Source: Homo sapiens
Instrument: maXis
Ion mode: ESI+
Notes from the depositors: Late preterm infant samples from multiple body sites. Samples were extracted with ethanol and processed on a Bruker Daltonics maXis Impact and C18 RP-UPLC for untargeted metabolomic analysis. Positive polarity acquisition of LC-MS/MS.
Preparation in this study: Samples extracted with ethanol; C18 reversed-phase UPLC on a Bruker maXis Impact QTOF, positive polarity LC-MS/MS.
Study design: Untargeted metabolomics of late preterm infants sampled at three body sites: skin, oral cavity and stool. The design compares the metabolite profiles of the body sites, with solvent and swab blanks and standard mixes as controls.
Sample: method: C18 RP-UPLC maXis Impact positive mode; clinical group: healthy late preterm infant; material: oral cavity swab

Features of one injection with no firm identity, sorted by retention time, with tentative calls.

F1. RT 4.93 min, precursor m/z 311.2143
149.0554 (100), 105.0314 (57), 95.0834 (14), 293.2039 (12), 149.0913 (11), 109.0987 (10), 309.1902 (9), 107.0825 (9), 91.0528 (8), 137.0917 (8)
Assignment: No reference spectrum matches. Formula: undetermined. Mass differences fit H2O to 293.2039.

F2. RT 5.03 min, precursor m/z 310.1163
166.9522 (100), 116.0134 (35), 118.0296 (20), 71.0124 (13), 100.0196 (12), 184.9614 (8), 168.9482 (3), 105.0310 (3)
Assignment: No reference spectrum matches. Formula candidates: C10H21N3O6P+ (82% of fragment height). By mass alone: 71.0124 C3H3O2+.

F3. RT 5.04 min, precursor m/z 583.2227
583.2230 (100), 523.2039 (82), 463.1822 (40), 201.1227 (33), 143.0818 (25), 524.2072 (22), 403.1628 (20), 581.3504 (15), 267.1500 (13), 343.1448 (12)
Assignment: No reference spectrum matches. Formula: undetermined. Mass differences fit C2H4O2 to 523.2039, C6H12O6 to 403.1628.
